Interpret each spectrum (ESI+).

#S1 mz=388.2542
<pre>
83.0497 (858) = C5H7O+
87.0453 (470) = C4H7O2+
89.0602 (7983) = C4H9O2+
101.0612 (517) = C5H9O2+
111.0442 (1244) = C6H7O2+
114.0928 (690)
123.0917 (729)
127.0757 (512) = C7H11O2+
129.0546 (534) = C6H9O3+
133.0860 (5771) = C6H13O3+
149.0728 (510)
155.0702 (10000)
156.0757 (565)
158.1175 (530) = C8H16NO2+
173.0808 (3699)
177.1121 (1841) = C8H17O4+
217.1068 (2021)
261.1369 (442)
345.1546 (757)
371.2273 (2043) = C16H35O9+ (NH3 lost)
372.2372 (458)
</pre>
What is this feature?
Tentatively Octaethylene glycol, OCCOCCOCCOCCOCCOCCOCCOCCO (C16H34O9, [M+NH4]+). Class: Organooxygen compounds. Observed at 2.1 min.
Structure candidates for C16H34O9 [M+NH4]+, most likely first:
Octaethylene glycol, OCCOCCOCCOCCOCCOCCOCCOCCO: 0.53
something else: 0.47

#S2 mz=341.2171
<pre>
87.0446 (685) = C4H7O2+
89.0602 (8730) = C4H9O2+
103.0757 (10000) = C5H11O2+
104.0790 (578)
114.0916 (1161)
123.0919 (1132)
133.0859 (4556) = C6H13O3+
143.0939 (676)
147.1015 (2255) = C7H15O3+ (C8H18O5 lost)
149.0709 (5034)
150.0746 (460)
158.1176 (1335)
167.1176 (616)
175.0864 (2847)
177.1120 (848) = C8H17O4+ (C7H16O4 lost)
193.0971 (5620)
194.1007 (670)
202.1073 (762)
229.1909 (2725)
243.1464 (810)
</pre>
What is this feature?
Ion C15H33O8+, likely [M+H]+ of C15H32O8; structure open. Observed at 2.2 min.
Structure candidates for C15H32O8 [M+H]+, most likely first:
COCCOCCOCCOCCOCCOCCOCCO: 0.27
something else: 0.73

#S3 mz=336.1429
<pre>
114.0916 (488) = C6H12NO+
145.0755 (210)
158.1179 (242) = C8H16NO2+ (C8H3N4Na lost)
188.0795 (247) = C8H11N3NaO+ (C8H8N2O lost)
214.0586 (1383) = C9H9N3NaO2+ (C7H10N2 lost)
215.0621 (198)
319.1162 (392) = C16H16N4NaO2+ (NH3 lost)
336.1429 (10000) = C16H19N5NaO2+ precursor
</pre>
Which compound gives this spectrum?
Ion C16H19N5NaO2+, likely [M+Na]+ of C16H19N5O2; structure open. Observed at 2.1 min.

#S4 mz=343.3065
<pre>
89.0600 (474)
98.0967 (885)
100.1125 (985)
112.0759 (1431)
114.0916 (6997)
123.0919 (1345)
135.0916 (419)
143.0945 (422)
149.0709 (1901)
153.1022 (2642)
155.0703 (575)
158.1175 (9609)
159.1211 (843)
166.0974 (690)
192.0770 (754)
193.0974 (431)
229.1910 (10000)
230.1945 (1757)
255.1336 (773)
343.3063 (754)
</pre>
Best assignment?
Small ions: 100.1125 C6H14N+, 98.0967 C6H12N+. No confident formula. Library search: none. Observed at 2.1 min.

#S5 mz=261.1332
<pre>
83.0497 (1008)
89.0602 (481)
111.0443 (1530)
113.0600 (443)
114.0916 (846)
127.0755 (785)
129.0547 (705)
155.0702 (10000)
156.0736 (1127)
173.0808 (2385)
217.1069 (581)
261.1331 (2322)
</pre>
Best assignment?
Reads as magnesium adduct ion (MgC12H19N3O2+). Observed at 2.2 min.

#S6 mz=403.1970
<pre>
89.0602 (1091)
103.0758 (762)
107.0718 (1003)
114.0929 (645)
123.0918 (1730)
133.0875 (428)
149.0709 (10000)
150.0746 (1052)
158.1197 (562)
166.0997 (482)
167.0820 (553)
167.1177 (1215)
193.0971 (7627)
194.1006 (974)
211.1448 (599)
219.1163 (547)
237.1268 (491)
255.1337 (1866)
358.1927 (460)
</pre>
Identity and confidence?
Small ions: 158.1197 C8H16NO2+, 89.0602 C4H9O2+. No confident formula. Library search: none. Observed at 2.2 min.

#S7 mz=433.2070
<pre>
83.0497 (739) = C5H7O+
111.0443 (1517) = C6H7O2+
127.0755 (473) = C7H11O2+
129.0547 (514) = C6H9O3+
155.0702 (10000)
156.0736 (1053)
173.0808 (2050)
217.1069 (1447) = C10H17O5+
389.1803 (719) = C18H29O9+ (C2H4O lost)
433.2067 (2844) = C20H33O10+ precursor
</pre>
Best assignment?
Tentatively 1,4,7,14,17,20-hexaoxacyclohexacosane-8,13,21,26-tetrone, O=C1CCCCC(=O)OCCOCCOC(=O)CCCCC(=O)OCCOCCO1 (C20H32O10, [M+H]+). Observed at 2.1 min.
Structure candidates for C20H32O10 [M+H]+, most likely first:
1,4,7,14,17,20-hexaoxacyclohexacosane-8,13,21,26-tetrone, O=C1CCCCC(=O)OCCOCCOC(=O)CCCCC(=O)OCCOCCO1: 0.67
something else: 0.33

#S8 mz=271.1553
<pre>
106.0666 (513) = C7H8N+ (C8H11N3O lost)
114.0916 (3193) = C6H12NO+ (C9H7N3 lost)
123.0918 (10000) = C7H11N2+ (C8H8N2O lost)
124.0775 (567) = C7H10NO+ (C8H9N3 lost)
124.0967 (912)
149.0729 (1026) = C8H9N2O+ (C7H10N2 lost)
158.1177 (738)
192.9103 (468)
271.1555 (1371) = C15H19N4O+ precursor
</pre>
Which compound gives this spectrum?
Ion C15H19N4O+, likely [M+H]+ of C15H18N4O; structure open. Observed at 2.2 min.
Structure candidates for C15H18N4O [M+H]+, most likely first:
1,3-bis(3-amino-4-methylphenyl)urea, Cc1ccc(NC(=O)Nc2ccc(C)c(N)c2)cc1N: 0.16
1,3-bis(5-amino-2-methylphenyl)urea, Cc1ccc(N)cc1NC(=O)Nc1cc(N)ccc1C: 0.14
something else: 0.70

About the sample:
Source: Homo sapiens
Instrument: Q Exactive
Preparation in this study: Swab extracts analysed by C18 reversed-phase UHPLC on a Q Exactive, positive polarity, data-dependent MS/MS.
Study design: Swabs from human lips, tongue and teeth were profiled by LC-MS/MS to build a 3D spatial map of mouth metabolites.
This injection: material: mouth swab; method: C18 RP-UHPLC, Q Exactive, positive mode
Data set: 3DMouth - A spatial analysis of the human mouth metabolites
Tags: Human, Swab, Mouth, Teeth
MassIVE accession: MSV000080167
